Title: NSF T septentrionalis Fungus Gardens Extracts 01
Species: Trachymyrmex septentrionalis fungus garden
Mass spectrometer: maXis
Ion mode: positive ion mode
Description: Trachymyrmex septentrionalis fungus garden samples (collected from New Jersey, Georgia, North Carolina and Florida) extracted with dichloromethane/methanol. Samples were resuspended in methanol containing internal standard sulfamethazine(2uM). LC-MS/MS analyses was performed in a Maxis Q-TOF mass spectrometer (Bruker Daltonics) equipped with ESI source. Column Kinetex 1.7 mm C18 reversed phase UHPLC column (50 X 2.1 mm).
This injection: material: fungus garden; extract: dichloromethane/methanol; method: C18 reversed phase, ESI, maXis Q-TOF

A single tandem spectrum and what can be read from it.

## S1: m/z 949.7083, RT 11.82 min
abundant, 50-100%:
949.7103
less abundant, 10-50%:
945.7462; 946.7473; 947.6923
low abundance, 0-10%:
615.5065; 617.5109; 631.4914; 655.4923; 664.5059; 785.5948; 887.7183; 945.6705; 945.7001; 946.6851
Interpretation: Best ion formula, uncertain: C57H98NaO9+.
